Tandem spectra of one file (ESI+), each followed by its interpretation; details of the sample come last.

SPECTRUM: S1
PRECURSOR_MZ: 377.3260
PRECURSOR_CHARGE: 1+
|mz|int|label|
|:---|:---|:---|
|57.0704|27.4|C4H9+|
|71.0859|26.7|C5H11+|
|85.1014|13.9|C6H13+|
|89.0598|100.0||
|91.9152|2.0||
|107.0701|3.0||
|133.0859|39.4||
|151.0967|3.8||
|177.1122|3.5||
|195.1228|40.7|C8H19O5+|
|268.9568|2.3||
Interpretation: [M+H]+ of C21H44O5; a weak lead is 2-[2-[2-(2-tridecoxyethoxy)ethoxy]ethoxy]ethanol, CCCCCCCCCCCCCOCCOCCOCCOCCO or something close to it. Likely class: Organooxygen compounds. It comes off at 444 s.
Ranked candidates for C21H44O5 [M+H]+: 2-[2-[2-(2-tridecoxyethoxy)ethoxy]ethoxy]ethanol, CCCCCCCCCCCCCOCCOCCOCCOCCO, p=0.58; none of these, p=0.42

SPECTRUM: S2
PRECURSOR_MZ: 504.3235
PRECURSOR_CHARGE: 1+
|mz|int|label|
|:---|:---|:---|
|57.0704|24.0|C4H9+|
|263.0473|16.6|C13H12O4P+|
|319.1093|38.8|C17H20O4P+|
|320.1100|2.8||
|375.1722|100.0|C21H28O4P+|
|376.1758|11.4||
|431.2343|39.9|C25H36O4P+ (C4H11N lost)|
|432.2375|3.7||
|487.2990|18.1|C29H44O4P+ (NH3 lost)|
Interpretation: Tentatively CC(C)(C)c1cc2c(c(C(C)(C)C)c1)OP(=O)(O)Oc1c(cc(C(C)(C)C)cc1C(C)(C)C)C2 (C29H43O4P, [M+NH4]+). It comes off at 444 s.
Ranked candidates for C29H43O4P [M+NH4]+: CC(C)(C)c1cc2c(c(C(C)(C)C)c1)OP(=O)(O)Oc1c(cc(C(C)(C)C)cc1C(C)(C)C)C2, p=0.62; none of these, p=0.38

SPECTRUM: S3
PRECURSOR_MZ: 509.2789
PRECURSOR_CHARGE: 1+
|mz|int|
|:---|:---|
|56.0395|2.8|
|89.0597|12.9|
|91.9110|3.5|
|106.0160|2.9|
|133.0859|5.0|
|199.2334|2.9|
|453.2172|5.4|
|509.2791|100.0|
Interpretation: Best ion formula, uncertain: C29H43NaO4P+. Another ion of the same compound would help confirm this. It comes off at 444 s.

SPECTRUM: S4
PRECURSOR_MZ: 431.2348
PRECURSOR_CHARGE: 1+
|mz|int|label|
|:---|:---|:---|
|57.0704|51.1|C4H9+|
|263.0468|86.2|C13H12O4P+|
|264.0517|2.5||
|311.2943|3.6||
|319.1093|58.2|C17H20O4P+|
|320.1136|4.5||
|326.0468|2.2||
|375.1723|100.0|C21H28O4P+ (C4H8 lost)|
|376.1760|10.9||
|391.9213|2.2||
Interpretation: Ion C25H36O4P+, likely [M+H]+ of C25H35O4P; structure open. Likely class: Organic phosphoric acids and derivatives. It comes off at 445 s.

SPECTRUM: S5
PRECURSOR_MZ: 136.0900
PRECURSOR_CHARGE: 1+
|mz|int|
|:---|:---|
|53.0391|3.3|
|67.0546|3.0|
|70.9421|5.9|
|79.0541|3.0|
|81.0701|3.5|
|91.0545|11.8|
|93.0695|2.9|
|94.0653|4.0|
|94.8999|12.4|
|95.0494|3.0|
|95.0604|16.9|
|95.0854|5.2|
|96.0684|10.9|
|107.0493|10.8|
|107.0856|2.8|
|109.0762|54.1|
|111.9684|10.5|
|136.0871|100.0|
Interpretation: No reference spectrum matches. Formula: undetermined. Fragments with one fitting formula: 107.0856 C8H11+, 107.0493 C7H7O+, 95.0854 C7H11+, 95.0494 C6H7O+, 91.0545 C7H7+, 81.0701 C6H9+, 79.0541 C6H7+, 67.0546 C5H7+. Often a marker: 91.0545 (benzyl or tropylium); isomers are possible. It comes off at 446 s.

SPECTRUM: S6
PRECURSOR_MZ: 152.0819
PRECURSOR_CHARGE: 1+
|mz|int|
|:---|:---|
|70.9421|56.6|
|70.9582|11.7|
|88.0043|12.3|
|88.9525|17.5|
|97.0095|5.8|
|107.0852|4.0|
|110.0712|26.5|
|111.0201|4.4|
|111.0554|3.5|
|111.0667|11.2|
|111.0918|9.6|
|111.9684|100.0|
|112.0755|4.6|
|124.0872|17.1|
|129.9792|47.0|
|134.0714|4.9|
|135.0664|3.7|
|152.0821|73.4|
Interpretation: Best ion formula, uncertain: C7H10N3O+. A better scan would help confirm this. Much of the strong signal is not assigned to this ion. It comes off at 448 s.

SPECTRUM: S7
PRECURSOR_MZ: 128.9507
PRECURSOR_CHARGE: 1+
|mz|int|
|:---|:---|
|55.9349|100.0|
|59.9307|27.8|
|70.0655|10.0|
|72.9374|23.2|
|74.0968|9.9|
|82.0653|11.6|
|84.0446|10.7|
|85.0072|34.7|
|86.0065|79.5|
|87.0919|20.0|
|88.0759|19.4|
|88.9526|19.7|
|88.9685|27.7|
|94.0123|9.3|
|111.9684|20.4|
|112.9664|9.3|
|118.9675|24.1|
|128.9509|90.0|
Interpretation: Likely inorganic or metal-containing ion. A better scan would help confirm this. It comes off at 449 s.

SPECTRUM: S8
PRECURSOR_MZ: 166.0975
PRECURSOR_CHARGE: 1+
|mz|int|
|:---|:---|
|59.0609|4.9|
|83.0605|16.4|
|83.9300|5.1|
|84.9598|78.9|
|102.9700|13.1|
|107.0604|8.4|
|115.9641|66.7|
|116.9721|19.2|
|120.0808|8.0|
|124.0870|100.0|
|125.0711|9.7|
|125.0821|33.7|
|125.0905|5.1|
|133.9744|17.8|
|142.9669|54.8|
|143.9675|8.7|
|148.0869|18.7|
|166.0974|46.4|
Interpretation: Best ion formula, uncertain: C8H12N3O+. Much of the strong signal is not assigned to this ion. It comes off at 450 s.

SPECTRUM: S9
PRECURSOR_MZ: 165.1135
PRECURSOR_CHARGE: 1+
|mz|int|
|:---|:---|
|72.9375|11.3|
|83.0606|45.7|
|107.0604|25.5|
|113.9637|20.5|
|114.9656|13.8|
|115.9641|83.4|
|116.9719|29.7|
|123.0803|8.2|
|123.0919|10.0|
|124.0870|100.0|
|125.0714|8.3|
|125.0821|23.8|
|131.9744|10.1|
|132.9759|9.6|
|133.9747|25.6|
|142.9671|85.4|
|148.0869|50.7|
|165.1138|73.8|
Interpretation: Best ion formula, uncertain: C8H13N4+. It comes off at 451 s.

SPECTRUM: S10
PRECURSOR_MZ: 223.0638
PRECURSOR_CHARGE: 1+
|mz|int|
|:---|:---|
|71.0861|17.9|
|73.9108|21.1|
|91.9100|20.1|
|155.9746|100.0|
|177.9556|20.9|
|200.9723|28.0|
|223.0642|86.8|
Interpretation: Likely metal adduct ion. It comes off at 454 s.

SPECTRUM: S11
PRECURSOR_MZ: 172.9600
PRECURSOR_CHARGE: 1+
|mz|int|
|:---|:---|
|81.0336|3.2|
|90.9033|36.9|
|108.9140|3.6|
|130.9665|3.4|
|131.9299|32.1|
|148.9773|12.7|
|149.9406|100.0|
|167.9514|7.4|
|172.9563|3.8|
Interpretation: Likely inorganic or metal-containing ion. It comes off at 455 s.

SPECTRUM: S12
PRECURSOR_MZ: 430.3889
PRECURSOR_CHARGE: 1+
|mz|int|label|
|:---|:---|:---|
|53.0467|4.0||
|57.0705|11.9|C4H9+|
|61.0231|4.9||
|80.9480|6.8||
|263.0466|25.2||
|311.2942|100.0|C20H39O2+|
|319.1103|10.5||
|375.1736|38.7||
|430.3910|21.6|C25H52NO4+ (precursor)|
Interpretation: Best ion formula, uncertain: C25H52NO4+. A better scan would help confirm this. It comes off at 456 s.

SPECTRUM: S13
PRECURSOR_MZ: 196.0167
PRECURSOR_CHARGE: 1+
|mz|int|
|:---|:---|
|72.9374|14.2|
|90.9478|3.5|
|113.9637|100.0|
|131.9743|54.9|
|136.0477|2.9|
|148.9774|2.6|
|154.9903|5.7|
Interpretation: Likely inorganic or metal-containing ion. It comes off at 456 s.

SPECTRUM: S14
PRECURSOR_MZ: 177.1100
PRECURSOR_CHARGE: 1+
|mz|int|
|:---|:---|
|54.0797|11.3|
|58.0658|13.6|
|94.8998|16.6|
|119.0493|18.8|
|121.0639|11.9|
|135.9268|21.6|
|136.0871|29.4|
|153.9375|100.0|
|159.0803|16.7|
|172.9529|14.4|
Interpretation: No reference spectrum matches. Formula: undetermined. Fragments with one fitting formula: 58.0658 C3H8N+. It comes off at 457 s.

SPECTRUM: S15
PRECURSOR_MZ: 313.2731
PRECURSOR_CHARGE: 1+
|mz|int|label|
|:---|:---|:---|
|57.0340|7.7|C3H5O+|
|57.0704|50.2|C4H9+|
|71.0859|44.7|C5H11+|
|81.0701|14.1|C6H9+|
|83.0858|7.0|C6H11+|
|85.1013|26.7|C6H13+|
|89.0601|6.9||
|95.0856|28.7|C7H11+|
|97.1015|7.4|C7H13+|
|109.1011|7.3|C8H13+|
|119.9317|6.6||
|218.8690|7.8||
|248.9023|7.4||
|313.2735|100.0|C19H37O3+ (precursor)|
Interpretation: Likely the lipid MG 16:0 (C19H38O4, [M+H-H2O]+). It comes off at 459 s.

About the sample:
Organism or sample type: Homo sapiens
Acquired on: Q Exactive
Material: saliva
Extract: 80% methanol
Time: 16:00 h
Dataset: SEED - Saliva Dataset
Accession: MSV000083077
